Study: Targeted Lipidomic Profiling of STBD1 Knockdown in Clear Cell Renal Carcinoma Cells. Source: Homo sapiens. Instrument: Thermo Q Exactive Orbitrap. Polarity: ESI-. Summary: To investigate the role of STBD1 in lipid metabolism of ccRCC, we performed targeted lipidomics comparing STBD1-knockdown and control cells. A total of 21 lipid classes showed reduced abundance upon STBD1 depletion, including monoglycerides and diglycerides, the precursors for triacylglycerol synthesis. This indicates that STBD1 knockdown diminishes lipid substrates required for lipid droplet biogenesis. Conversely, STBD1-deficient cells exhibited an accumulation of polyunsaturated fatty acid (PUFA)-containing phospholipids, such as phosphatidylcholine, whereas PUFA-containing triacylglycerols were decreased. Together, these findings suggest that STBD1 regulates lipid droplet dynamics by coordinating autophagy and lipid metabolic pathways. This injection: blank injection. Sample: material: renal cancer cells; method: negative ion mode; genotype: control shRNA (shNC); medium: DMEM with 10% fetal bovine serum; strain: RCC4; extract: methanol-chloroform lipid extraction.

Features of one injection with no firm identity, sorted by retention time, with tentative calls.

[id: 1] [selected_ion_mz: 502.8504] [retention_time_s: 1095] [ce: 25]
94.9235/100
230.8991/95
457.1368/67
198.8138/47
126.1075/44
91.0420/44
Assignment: Reads as inorganic or metal-containing ion. This scan alone may not settle the call.

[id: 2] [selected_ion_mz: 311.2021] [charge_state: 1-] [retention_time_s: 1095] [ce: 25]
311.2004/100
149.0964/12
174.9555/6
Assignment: Tentative composition C21H27O2-.

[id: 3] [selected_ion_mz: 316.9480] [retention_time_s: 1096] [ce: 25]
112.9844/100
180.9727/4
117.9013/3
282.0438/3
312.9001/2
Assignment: Reads as inorganic or metal-containing ion.

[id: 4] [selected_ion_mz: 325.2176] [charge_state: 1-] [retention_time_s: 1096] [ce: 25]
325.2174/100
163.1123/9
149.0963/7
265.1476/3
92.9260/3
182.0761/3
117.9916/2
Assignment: Ion C22H29O2-, likely [M-H]- of C22H30O2; structure open.

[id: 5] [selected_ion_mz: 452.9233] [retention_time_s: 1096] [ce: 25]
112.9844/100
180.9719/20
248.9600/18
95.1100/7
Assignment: Reads as inorganic or metal-containing ion.

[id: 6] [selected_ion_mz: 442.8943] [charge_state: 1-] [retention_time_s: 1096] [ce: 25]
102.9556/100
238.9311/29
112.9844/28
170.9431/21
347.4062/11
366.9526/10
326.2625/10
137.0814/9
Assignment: Reads as inorganic or metal-containing ion.

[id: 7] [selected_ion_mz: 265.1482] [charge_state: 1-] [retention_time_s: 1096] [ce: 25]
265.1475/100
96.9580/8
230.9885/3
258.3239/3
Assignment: Tentative composition C12H25O4S-.

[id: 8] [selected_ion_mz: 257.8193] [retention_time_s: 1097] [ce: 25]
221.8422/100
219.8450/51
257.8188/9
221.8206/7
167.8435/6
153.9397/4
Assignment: Reads as inorganic or metal-containing ion. This scan alone may not settle the call.

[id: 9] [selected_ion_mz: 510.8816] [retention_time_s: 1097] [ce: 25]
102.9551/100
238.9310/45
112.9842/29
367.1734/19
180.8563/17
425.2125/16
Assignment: Reads as inorganic or metal-containing ion.

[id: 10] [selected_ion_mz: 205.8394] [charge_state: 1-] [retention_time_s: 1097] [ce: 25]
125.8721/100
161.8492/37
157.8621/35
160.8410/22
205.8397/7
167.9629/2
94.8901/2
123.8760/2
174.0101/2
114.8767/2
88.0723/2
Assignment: Reads as inorganic or metal-containing ion.

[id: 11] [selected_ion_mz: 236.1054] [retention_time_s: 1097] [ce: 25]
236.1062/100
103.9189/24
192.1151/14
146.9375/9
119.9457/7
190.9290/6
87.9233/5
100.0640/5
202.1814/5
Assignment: Reads as inorganic or metal-containing ion. The spectrum may be mixed.

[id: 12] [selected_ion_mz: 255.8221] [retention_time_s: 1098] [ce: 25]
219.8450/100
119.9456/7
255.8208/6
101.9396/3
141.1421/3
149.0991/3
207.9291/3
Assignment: Reads as inorganic or metal-containing ion.

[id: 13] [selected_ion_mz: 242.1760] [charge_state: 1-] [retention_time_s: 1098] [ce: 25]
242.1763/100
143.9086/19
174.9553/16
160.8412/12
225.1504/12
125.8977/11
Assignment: Losses from the precursor: NH3 to 225.1504. Tentative composition C13H24NO3-. This scan alone may not settle the call.

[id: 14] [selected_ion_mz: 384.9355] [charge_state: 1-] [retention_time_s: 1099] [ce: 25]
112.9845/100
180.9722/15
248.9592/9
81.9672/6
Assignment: Probably not a sample metabolite as such: salt cluster ion, C6O6F9Na2-.

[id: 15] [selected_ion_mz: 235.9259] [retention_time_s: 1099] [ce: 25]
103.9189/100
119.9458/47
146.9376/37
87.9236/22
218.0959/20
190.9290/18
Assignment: Reads as inorganic or metal-containing ion. The spectrum may be mixed.

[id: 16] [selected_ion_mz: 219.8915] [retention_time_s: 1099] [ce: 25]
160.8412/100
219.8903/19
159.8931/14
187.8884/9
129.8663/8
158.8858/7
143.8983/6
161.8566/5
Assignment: Reads as inorganic or metal-containing ion. The spectrum may be mixed.

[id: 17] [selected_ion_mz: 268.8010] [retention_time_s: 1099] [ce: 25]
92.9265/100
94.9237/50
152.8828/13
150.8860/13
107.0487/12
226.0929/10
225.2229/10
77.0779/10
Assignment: Reads as inorganic or metal-containing ion. The spectrum may be mixed.

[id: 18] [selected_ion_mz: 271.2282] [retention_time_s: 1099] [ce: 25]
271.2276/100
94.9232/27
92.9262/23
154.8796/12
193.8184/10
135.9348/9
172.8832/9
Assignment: Tentative composition C16H31O3-. This scan alone may not settle the call.

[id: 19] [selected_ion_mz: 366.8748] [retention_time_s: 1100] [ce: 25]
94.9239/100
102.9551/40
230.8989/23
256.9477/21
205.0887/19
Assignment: Reads as inorganic or metal-containing ion.

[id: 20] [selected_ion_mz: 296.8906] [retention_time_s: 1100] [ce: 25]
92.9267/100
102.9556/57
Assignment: Probably not a sample metabolite as such: salt cluster ion, C3H3O6Cl2Na4-. This scan alone may not settle the call.

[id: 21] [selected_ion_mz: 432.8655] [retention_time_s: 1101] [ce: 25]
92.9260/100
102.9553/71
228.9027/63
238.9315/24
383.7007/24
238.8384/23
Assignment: Reads as inorganic or metal-containing ion.

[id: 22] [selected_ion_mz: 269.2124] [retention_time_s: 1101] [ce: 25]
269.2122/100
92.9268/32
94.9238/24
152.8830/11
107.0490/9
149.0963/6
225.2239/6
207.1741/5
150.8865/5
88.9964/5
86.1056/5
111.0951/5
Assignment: Tentative composition C16H29O3-. The call may need more than this one scan. The spectrum may be mixed.

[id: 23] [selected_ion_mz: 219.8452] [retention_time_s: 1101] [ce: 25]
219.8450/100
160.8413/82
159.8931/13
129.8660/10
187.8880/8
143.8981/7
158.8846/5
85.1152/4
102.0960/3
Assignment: Reads as inorganic or metal-containing ion. The spectrum may be mixed.

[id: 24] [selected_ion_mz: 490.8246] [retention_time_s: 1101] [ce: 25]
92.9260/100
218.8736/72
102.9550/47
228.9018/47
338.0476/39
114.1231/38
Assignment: Reads as inorganic or metal-containing ion.

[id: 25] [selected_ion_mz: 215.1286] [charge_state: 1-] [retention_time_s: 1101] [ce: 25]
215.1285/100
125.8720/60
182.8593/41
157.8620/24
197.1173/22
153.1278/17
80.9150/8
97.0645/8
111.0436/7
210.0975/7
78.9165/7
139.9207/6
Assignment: Losses from the precursor: H2O to 197.1173. Tentative composition C11H19O4-. This scan alone may not settle the call.

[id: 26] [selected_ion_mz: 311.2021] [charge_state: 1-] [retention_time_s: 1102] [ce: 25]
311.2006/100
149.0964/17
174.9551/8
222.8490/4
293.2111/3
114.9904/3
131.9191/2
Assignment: Ion C21H27O2-, likely [M-H]- of C21H28O2; structure open.

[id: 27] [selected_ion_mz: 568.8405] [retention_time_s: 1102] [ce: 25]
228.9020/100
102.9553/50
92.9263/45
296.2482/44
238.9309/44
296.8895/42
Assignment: Reads as inorganic or metal-containing ion.

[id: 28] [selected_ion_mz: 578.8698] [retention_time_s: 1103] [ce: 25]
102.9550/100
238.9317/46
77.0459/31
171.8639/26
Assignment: Reads as inorganic or metal-containing ion.

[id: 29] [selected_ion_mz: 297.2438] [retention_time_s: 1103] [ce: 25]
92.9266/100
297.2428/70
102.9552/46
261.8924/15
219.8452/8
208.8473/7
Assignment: Tentative composition C18H33O3-. This scan alone may not settle the call. Much of the strong signal is not assigned to this ion. The spectrum may be mixed.
